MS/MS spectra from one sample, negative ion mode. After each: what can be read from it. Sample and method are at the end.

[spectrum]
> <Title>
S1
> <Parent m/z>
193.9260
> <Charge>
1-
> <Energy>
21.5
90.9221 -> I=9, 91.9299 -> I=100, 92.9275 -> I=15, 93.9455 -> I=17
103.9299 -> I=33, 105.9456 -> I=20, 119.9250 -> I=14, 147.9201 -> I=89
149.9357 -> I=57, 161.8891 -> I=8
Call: Likely inorganic or metal-containing ion. It comes off at 20.8 min.

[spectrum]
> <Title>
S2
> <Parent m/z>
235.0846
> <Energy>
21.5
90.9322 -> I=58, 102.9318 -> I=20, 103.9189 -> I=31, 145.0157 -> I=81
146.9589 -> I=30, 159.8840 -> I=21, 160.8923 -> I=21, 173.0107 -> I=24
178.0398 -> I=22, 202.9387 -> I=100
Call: Likely inorganic or metal-containing ion. A better scan would help confirm this. It comes off at 20.9 min.

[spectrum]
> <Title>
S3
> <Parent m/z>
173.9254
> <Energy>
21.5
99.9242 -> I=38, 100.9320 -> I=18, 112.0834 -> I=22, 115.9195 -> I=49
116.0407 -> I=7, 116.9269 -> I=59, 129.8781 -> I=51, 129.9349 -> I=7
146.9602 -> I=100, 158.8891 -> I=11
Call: Likely inorganic or metal-containing ion. It comes off at 20.9 min.

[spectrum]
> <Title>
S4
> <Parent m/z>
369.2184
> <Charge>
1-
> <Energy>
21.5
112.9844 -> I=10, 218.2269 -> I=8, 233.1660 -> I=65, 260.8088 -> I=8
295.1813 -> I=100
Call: Main product ions: 295.1813 C19H23N2O-, 233.1660 C14H21N2O-. Ion formula probably C22H29N2O3-. It comes off at 20.9 min.

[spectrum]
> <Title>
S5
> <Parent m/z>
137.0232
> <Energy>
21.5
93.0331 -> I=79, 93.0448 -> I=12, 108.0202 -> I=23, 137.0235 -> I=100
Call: Likely inorganic or metal-containing ion. A better scan would help confirm this. It comes off at 20.9 min.

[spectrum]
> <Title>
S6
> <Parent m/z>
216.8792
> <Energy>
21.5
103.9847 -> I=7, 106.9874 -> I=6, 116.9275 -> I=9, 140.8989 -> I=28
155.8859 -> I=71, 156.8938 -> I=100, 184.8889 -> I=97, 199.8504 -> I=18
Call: Likely inorganic or metal-containing ion. It comes off at 20.9 min.

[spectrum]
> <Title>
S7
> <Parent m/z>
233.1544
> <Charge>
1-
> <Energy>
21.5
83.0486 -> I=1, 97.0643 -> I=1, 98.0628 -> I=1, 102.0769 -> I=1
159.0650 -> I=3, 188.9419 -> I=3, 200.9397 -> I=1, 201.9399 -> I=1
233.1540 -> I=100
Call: Ion formula probably C15H21O2-. Another ion of the same compound would help confirm this. It comes off at 20.9 min.

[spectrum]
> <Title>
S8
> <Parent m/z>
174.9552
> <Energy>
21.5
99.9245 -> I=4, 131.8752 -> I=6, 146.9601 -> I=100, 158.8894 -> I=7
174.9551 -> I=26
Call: Likely inorganic or metal-containing ion. It comes off at 20.9 min.

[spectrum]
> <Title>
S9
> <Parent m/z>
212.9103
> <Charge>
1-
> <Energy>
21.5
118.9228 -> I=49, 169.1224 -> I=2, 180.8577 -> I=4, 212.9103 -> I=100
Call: Likely inorganic or metal-containing ion. It comes off at 20.9 min.

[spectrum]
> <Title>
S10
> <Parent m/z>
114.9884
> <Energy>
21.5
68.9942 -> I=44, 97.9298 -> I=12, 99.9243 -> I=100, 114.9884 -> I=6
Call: Likely inorganic or metal-containing ion. A better scan would help confirm this. The spectrum may be mixed. It comes off at 20.9 min.

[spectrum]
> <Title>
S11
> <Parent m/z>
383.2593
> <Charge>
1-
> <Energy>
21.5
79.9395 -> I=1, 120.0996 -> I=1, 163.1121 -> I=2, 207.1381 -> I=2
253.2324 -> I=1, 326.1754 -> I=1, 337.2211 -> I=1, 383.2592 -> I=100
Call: Main product ions: 207.1381 C13H19O2-, 163.1121 C11H15O-. Ion formula probably C25H35O3-. It comes off at 20.9 min.

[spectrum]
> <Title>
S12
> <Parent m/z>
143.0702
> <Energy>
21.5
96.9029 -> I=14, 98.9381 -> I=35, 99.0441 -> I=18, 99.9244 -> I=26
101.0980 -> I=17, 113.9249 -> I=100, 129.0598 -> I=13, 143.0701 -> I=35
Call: Likely inorganic or metal-containing ion. The spectrum may be mixed. It comes off at 20.9 min.

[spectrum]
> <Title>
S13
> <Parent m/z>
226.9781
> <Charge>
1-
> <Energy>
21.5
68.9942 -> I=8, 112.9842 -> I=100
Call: Likely inorganic or metal-containing ion. A better scan would help confirm this. It comes off at 20.9 min.

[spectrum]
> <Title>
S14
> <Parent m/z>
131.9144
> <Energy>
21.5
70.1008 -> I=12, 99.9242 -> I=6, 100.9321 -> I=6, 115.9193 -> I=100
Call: Likely inorganic or metal-containing ion. A better scan would help confirm this. It comes off at 20.9 min.

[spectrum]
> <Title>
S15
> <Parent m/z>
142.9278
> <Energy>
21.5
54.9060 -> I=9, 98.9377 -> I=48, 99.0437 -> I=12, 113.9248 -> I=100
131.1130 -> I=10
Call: Likely inorganic or metal-containing ion. The spectrum may be mixed. It comes off at 20.9 min.

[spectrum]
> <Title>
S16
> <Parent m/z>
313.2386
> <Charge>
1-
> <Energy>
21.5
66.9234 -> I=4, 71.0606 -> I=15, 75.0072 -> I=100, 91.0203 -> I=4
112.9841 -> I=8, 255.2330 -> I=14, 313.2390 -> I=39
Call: Ion C18H33O4-, likely [M-H]- of C18H34O4; structure open. Much of the strong signal is not assigned to this ion. It comes off at 20.9 min.

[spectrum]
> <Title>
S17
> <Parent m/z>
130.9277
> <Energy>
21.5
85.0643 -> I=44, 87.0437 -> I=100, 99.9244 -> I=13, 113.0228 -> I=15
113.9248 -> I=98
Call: Likely inorganic or metal-containing ion. A better scan would help confirm this. The spectrum may be mixed. It comes off at 20.9 min.

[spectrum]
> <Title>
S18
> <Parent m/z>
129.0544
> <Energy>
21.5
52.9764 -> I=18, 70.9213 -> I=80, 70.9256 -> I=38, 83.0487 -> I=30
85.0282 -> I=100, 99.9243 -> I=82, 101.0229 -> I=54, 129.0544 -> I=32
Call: Precursor loses C2H4 to 101.0229, CH2O2 to 83.0487. The spectrum may be mixed. It comes off at 20.8 min.

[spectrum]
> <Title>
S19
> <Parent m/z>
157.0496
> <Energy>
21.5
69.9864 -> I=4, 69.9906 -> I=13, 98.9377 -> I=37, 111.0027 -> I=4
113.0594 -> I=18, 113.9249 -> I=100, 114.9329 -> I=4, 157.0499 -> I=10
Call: Likely inorganic or metal-containing ion. The spectrum may be mixed. It comes off at 20.9 min.

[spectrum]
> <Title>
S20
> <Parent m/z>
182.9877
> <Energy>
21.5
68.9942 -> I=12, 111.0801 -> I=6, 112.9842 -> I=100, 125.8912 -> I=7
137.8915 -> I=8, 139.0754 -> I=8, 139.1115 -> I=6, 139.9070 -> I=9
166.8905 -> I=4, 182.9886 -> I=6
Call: Likely inorganic or metal-containing ion. It comes off at 20.9 min.

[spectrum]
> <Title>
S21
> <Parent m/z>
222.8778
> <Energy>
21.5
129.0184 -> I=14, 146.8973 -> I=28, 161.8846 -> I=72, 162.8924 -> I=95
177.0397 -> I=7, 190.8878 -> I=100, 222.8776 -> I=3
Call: Likely inorganic or metal-containing ion. It comes off at 20.9 min.

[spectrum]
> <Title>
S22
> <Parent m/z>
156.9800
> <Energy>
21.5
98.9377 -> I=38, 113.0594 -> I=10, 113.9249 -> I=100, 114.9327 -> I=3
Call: Likely inorganic or metal-containing ion. It comes off at 20.8 min.

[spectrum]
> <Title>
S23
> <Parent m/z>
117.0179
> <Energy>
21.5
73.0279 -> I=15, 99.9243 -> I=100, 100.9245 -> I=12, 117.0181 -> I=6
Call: Likely inorganic or metal-containing ion. The spectrum may be mixed. It comes off at 20.9 min.

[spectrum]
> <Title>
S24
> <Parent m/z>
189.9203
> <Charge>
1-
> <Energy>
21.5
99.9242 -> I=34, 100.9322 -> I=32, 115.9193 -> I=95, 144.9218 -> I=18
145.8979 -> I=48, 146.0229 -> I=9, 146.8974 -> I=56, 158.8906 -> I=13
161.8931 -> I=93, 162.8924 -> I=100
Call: Likely inorganic or metal-containing ion. It comes off at 20.9 min.

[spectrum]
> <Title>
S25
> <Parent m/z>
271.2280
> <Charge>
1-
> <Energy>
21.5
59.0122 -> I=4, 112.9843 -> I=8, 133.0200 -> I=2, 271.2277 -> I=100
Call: Ion formula probably C16H31O3-. It comes off at 20.8 min.

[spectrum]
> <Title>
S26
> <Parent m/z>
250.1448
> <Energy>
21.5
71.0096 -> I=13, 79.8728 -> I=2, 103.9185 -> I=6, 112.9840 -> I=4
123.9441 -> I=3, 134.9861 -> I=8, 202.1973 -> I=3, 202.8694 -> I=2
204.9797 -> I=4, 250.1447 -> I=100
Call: Likely inorganic or metal-containing ion. A better scan would help confirm this. It comes off at 20.9 min.

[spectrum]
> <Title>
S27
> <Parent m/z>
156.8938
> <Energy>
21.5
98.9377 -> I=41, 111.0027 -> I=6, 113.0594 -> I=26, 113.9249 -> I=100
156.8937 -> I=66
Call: Likely inorganic or metal-containing ion. The spectrum may be mixed. It comes off at 20.9 min.

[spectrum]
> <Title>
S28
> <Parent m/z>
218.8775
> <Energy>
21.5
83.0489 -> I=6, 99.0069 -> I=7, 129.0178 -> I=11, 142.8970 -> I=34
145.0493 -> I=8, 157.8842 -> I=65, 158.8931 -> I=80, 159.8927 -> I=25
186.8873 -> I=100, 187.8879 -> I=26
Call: Likely inorganic or metal-containing ion. It comes off at 20.9 min.

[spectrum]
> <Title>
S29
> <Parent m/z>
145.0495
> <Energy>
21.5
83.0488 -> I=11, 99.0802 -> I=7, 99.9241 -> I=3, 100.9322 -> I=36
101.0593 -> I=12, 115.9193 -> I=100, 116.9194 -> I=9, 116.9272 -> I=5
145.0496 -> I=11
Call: Likely inorganic or metal-containing ion. The spectrum may be mixed. It comes off at 20.9 min.

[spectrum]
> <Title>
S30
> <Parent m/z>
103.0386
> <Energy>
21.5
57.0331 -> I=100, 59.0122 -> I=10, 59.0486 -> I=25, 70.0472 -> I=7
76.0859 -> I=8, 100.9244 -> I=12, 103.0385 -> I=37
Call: Precursor loses CO2 to 59.0486, CH2O2 to 57.0331. It comes off at 20.9 min.

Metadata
Species: Solanum lycopersicum
Acquired on: Thermo Q Exactive Plus Orbitrap
Extract: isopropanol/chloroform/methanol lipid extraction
Material: roots
Method: C30 reversed phase, negative mode
Strain: Moneymaker
Treatment: control (no waterlogging)
Run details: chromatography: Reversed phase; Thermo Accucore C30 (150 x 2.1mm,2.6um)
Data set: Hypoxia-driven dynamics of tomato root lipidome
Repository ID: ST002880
